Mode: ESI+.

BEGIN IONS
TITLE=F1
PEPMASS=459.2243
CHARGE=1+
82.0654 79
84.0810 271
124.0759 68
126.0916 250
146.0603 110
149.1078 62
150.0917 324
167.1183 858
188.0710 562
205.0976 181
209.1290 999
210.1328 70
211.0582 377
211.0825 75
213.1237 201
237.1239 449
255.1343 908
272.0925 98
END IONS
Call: Tentative composition C23H31N4O6+. tR 1.2 min.
Peak formulas, by exact mass: 82.0654 C5H8N+ | 84.0810 C5H10N+ | 124.0759 C7H10NO+ | 126.0916 C7H12NO+ | 146.0603 C9H8NO+ | 149.1078 C9H13N2+ | 150.0917 C9H12NO+ | 167.1183 C9H15N2O+ | 188.0710 C11H10NO2+ | 205.0976 C11H13N2O2+ | 209.1290 C11H17N2O2+ | 211.0582 C8H9N3O4+• | 211.0825 C8H11N4O3+ | 213.1237 C10H17N2O3+ | 237.1239 C12H17N2O3+ | 255.1343 C12H19N2O4+ | 272.0925 C15H14NO4+

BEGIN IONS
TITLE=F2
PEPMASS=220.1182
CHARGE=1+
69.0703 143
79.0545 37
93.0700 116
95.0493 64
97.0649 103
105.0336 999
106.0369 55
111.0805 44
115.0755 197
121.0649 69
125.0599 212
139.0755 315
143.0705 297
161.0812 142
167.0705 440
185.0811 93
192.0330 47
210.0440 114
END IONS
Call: Tentative composition C9H18NO5+. tR 1.3 min.
Peak formulas, by exact mass: 69.0703 C5H9+ | 93.0700 C7H9+ | 95.0493 C6H7O+ | 97.0649 C6H9O+ | 105.0336 C7H5O+ | 111.0805 C7H11O+ | 115.0755 C6H11O2+ | 121.0649 C8H9O+ (CH9NO4 lost) | 125.0599 C7H9O2+ (C2H9NO3 lost) | 139.0755 C8H11O2+ (CH7NO3 lost) | 143.0705 C7H11O3+ (C2H7NO2 lost) | 161.0812 C7H13O4+ (C2H5NO lost) | 167.0705 C9H11O3+ (2 H2O + NH3 lost) | 185.0811 C9H13O4+ (H2O + NH3 lost)

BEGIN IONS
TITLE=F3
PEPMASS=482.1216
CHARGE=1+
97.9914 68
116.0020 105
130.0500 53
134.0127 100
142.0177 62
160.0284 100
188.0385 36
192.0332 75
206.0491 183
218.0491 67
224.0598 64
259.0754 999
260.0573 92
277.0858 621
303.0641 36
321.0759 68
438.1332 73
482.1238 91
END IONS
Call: Tentative formulas, best first: C21H25NO10P+ 0.66. Under C21H25NO10P+: fragments: 438.1332 C20H25NO8P+, 321.0759 C19H13O5+, 277.0858 C18H13O3+, 259.0754 C18H11O2+, 130.0500 C5H8NO3+. tR 1.5 min.

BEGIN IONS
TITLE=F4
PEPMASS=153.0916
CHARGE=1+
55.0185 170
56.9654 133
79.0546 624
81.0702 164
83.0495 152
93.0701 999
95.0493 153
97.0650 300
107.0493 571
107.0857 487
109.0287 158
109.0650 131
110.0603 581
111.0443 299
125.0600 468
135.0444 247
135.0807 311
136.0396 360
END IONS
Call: Tentative composition C9H13O2+. This scan alone may not settle the call. tR 1.1 min.
Peak formulas, by exact mass: 55.0185 C3H3O+ (C6H10O lost) | 79.0546 C6H7+ (C3H6O2 lost) | 81.0702 C6H9+ (C3H4O2 lost) | 83.0495 C5H7O+ (C4H6O lost) | 93.0701 C7H9+ (C2H4O2 lost) | 95.0493 C6H7O+ (C3H6O lost) | 97.0650 C6H9O+ (C3H4O lost) | 107.0493 C7H7O+ (C2H6O lost) | 107.0857 C8H11+ (CH2O2 lost) | 109.0287 C6H5O2+ (C3H8 lost) | 109.0650 C7H9O+ (C2H4O lost) | 111.0443 C6H7O2+ (C3H6 lost) | 125.0600 C7H9O2+ (C2H4 lost) | 135.0807 C9H11O+ (H2O lost)

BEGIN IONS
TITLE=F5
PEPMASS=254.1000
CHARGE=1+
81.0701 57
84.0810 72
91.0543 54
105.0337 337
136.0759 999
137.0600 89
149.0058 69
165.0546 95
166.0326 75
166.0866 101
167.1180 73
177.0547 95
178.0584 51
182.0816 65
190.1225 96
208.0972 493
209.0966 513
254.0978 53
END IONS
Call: Likely formula C10H17NO5 ([M+Na]+, ion C10H17NNaO5+). Likely class: Carboxylic acids and derivatives. This ion alone may not settle the call. tR 1.6 min.
Peak formulas, by exact mass: 81.0701 C6H9+ | 84.0810 C5H10N+ | 91.0543 C7H7+ | 105.0337 C7H5O+ | 136.0759 C8H10NO+ | 137.0600 C8H9O2+ | 165.0546 C9H9O3+ (CH8NNaO2 lost) | 166.0866 C9H12NO2+ (CH5NaO3 lost) | 177.0547 C10H9O3+ (H8NNaO2 lost) | 182.0816 C9H12NO3+ (CH5NaO2 lost) | 254.0978 C10H17NNaO5+ (precursor)

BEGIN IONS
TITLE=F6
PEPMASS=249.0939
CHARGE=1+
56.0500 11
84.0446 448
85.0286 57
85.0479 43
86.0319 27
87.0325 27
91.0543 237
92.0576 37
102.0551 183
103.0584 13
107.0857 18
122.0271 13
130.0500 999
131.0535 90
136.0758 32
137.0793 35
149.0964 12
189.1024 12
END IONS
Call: Tentative composition C13H14NO4+. What was isolated is the M+1 isotope of that ion. tR 1.7 min.

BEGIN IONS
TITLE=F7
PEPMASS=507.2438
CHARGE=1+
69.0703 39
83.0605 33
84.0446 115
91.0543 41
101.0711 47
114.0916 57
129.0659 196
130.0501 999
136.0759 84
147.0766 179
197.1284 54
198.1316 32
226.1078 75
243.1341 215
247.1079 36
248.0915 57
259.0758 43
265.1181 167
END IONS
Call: Tentative composition C22H36N4NaO8+. This ion alone may not settle the call. tR 1.7 min.
Peak formulas, by exact mass: 84.0446 C4H6NO+ | 91.0543 C7H7+ | 101.0711 C4H9N2O+ | 114.0916 C6H12NO+ | 129.0659 C5H9N2O2+ | 130.0501 C5H8NO3+ | 136.0759 C8H10NO+ | 147.0766 C5H11N2O3+ | 197.1284 C10H17N2O2+ | 226.1078 C11H16NO4+ | 243.1341 C11H19N2O4+ | 248.0915 C13H14NO4+ | 259.0758 C18H11O2+ | 265.1181 C13H17N2O4+

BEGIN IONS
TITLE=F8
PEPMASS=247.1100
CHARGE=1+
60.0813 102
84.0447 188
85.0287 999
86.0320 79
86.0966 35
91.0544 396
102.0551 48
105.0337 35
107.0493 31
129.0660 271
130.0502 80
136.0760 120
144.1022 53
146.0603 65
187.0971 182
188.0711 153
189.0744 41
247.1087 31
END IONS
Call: Fragments with one fitting formula: 144.1022 C7H14NO2+, 136.0760 C8H10NO+, 130.0502 C5H8NO3+, 129.0660 C5H9N2O2+, 91.0544 C7H7+, 85.0287 C4H5O2+, 84.0447 C4H6NO+, 60.0813 C3H10N+. tR 1.2 min.

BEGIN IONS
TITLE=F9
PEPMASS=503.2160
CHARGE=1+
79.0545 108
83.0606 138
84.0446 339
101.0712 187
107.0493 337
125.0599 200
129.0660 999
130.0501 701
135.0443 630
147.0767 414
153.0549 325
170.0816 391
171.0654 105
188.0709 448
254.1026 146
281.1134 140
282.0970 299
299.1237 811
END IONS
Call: Tentative composition C29H31N2O6+. tR 1.0 min.
Peak formulas, by exact mass: 79.0545 C6H7+ | 83.0606 C4H7N2+ | 84.0446 C4H6NO+ | 101.0712 C4H9N2O+ | 107.0493 C7H7O+ | 125.0599 C7H9O2+ | 129.0660 C5H9N2O2+ | 130.0501 C5H8NO3+ | 135.0443 C8H7O2+ | 147.0767 C5H11N2O3+ | 153.0549 C8H9O3+ | 170.0816 C8H12NO3+ | 171.0654 C8H11O4+ | 188.0709 C11H10NO2+ | 254.1026 C12H16NO5+ | 281.1134 C13H17N2O5+ | 282.0970 C13H16NO6+ | 299.1237 C13H19N2O6+

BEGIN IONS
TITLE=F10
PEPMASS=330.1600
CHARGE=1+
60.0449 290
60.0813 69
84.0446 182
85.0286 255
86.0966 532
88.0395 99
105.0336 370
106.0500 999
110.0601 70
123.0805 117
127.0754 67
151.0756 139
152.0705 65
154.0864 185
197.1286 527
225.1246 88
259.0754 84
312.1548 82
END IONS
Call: Fragments with one fitting formula: 106.0500 C3H8NO3+, 88.0395 C3H6NO2+, 86.0966 C5H12N+, 85.0286 C4H5O2+, 84.0446 C4H6NO+, 60.0813 C3H10N+, 60.0449 C2H6NO+. tR 1.4 min.

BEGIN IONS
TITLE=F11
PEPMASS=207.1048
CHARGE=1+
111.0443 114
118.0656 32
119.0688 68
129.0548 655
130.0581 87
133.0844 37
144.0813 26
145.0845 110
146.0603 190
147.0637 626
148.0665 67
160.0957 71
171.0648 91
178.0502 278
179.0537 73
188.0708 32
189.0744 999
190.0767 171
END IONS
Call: Tentative composition C8H16NO5+. What was isolated is the M+1 isotope of that ion. tR 1.1 min.

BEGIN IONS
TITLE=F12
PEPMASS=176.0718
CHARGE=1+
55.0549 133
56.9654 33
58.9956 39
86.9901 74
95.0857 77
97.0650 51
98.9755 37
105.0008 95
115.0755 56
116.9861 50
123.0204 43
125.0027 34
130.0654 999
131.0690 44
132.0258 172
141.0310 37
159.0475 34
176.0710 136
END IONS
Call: Tentative composition C10H10NO2+. This scan alone may not settle the call. tR 1.2 min.
Peak formulas, by exact mass: 55.0549 C4H7+ | 130.0654 C9H8N+ (CH2O2 lost) | 176.0710 C10H10NO2+ (precursor)

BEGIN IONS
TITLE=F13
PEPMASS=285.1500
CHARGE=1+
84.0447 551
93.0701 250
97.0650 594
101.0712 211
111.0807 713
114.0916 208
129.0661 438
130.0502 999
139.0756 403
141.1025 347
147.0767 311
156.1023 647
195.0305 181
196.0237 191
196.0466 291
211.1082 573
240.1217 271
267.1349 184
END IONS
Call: Fragments with one fitting formula: 111.0807 C7H11O+, 97.0650 C6H9O+, 93.0701 C7H9+, 84.0447 C4H6NO+. tR 1.0 min.

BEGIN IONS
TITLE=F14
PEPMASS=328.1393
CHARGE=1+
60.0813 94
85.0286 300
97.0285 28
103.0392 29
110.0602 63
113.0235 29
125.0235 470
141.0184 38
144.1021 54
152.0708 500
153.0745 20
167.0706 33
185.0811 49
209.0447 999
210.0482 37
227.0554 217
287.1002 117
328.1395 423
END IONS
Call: Tentative composition C15H22NO7+. tR 1.7 min.
Peak formulas, by exact mass: 60.0813 C3H10N+ | 85.0286 C4H5O2+ | 110.0602 C6H8NO+ | 125.0235 C6H5O3+ | 144.1021 C7H14NO2+ | 152.0708 C8H10NO2+ | 185.0811 C9H13O4+ | 209.0447 C10H9O5+ | 227.0554 C10H11O6+ | 287.1002 C12H17NO7+• | 328.1395 C15H22NO7+ (precursor)

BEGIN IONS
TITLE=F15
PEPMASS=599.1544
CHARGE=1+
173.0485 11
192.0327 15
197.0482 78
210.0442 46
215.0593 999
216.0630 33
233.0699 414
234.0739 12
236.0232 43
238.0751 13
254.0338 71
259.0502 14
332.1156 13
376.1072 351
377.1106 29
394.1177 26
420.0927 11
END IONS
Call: Tentative formulas, best first: C25H31N2O13S+ 0.20. tR 1.4 min.

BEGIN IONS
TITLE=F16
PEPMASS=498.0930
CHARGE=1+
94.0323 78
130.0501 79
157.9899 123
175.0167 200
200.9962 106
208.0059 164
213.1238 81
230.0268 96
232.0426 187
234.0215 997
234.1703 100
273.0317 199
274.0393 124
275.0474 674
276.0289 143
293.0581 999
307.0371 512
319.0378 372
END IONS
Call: Fragments with one fitting formula: 130.0501 C5H8NO3+. tR 1.6 min.

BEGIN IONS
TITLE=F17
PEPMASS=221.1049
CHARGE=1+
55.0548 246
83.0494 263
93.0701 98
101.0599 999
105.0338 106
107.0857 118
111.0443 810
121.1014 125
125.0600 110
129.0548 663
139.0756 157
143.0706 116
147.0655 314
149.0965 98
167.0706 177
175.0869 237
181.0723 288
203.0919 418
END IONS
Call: Fragments with one fitting formula: 149.0965 C10H13O+, 101.0599 C5H9O2+, 93.0701 C7H9+, 83.0494 C5H7O+, 55.0548 C4H7+. tR 1.1 min.

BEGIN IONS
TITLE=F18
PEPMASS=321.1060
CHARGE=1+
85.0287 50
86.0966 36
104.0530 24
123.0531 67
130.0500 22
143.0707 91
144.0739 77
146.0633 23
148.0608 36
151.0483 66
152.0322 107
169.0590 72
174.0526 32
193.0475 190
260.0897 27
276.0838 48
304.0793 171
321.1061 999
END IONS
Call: Tentative composition C13H18N2NaO6+. Likely class: Carboxylic acids and derivatives. tR 1.1 min.
Peak formulas, by exact mass: 85.0287 C4H5O2+ | 86.0966 C5H12N+ | 123.0531 C4H8N2NaO+ | 130.0500 C5H8NO3+ | 143.0707 C7H11O3+ | 148.0608 C5H10NO4+ | 151.0483 C5H8N2NaO2+ | 152.0322 C5H7NNaO3+ | 169.0590 C5H10N2NaO3+ | 174.0526 C8H9NNaO2+ | 193.0475 C8H10NaO4+ | 260.0897 C12H15NNaO4+ (CH3NO2 lost) | 276.0838 C12H15NNaO5+ (CH3NO lost) | 304.0793 C13H15NNaO6+ (NH3 lost) | 321.1061 C13H18N2NaO6+ (precursor)

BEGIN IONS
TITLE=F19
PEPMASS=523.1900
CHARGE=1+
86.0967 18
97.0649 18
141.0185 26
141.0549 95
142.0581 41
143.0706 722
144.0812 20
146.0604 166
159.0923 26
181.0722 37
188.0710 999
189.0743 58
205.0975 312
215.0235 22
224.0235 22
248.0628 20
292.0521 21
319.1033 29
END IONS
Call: Tentative formulas, best first: C19H31N4O13+ 0.12. Fragments with one fitting formula: 143.0706 C7H11O3+, 141.0549 C7H9O3+. tR 1.1 min.

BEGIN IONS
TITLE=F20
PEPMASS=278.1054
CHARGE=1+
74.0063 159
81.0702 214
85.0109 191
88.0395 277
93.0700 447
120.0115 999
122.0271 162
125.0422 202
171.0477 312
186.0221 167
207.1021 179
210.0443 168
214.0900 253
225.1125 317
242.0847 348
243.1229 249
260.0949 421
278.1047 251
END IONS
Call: Tentative composition C11H20NO5S+. tR 1.5 min.
Peak formulas, by exact mass: 74.0063 C2H4NS+ | 81.0702 C6H9+ | 85.0109 C4H5S+ | 88.0395 C3H6NO2+ | 93.0700 C7H9+ | 120.0115 C3H6NO2S+ | 122.0271 C3H8NO2S+ | 125.0422 C7H9S+ | 171.0477 C8H11O2S+ | 210.0443 C6H12NO5S+ (C5H8 lost) | 214.0900 C10H16NO2S+ (CH2O2 + H2O lost) | 242.0847 C11H16NO3S+ (2 H2O lost) | 260.0949 C11H18NO4S+ (H2O lost) | 278.1047 C11H20NO5S+ (precursor)

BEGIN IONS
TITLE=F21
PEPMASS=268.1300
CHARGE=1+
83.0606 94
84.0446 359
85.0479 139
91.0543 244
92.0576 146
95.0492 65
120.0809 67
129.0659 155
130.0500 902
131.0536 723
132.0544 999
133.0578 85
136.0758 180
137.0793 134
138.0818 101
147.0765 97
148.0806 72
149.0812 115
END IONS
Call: Fragments with one fitting formula: 147.0765 C5H11N2O3+, 130.0500 C5H8NO3+, 129.0659 C5H9N2O2+, 120.0809 C8H10N+, 91.0543 C7H7+, 84.0446 C4H6NO+, 83.0606 C4H7N2+. tR 1.5 min.

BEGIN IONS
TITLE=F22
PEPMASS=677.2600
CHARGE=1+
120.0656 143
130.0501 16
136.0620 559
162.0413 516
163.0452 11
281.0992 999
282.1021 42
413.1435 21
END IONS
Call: Fragments with one fitting formula: 162.0413 C6H4N5O+, 136.0620 C5H6N5+, 120.0656 C4H10NO3+. tR 1.7 min.

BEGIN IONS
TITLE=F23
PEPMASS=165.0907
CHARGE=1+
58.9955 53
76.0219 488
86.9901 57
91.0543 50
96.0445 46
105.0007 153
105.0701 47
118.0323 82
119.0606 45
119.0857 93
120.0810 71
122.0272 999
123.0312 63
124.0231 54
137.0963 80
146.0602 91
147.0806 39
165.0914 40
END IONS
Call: Composition C10H13O2+; not identified further. This scan alone may not settle the call. Much of the strong signal is not assigned to this ion. tR 1.6 min.

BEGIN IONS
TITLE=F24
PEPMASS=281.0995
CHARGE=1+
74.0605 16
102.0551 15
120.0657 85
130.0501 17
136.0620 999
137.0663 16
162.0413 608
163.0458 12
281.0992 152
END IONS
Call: Tentatively 3-hydroxy-2-(7H-purin-6-ylcarbamoylamino)butanoic acid, CC(O)C(NC(=O)Nc1ncnc2nc[nH]c12)C(=O)O (C10H12N6O4, [M+H]+). tR 1.7 min.
Ranked candidates for C10H12N6O4 [M+H]+: 3-hydroxy-2-(7H-purin-6-ylcarbamoylamino)butanoic acid, CC(O)C(NC(=O)Nc1ncnc2nc[nH]c12)C(=O)O (66%) | not listed (34%)
Peak formulas, by exact mass: 120.0657 C4H10NO3+ | 136.0620 C5H6N5+ | 162.0413 C6H4N5O+ | 281.0992 C10H13N6O4+ (precursor)

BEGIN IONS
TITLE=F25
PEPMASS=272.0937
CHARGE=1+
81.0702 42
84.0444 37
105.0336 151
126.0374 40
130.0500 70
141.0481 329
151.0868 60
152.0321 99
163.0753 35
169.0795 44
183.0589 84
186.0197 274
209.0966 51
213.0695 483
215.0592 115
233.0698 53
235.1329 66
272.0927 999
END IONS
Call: Tentative composition C10H19NNaO4S+. This scan alone may not settle the call. tR 1.3 min.

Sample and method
Species: Homo sapiens
Mass spectrometer: Q Exactive
Extract: methanol
Method: C18 positive ESI, Q Exactive
Clinical group: healthy
Material: urine
Project: Amerindians UrbanizationGradient
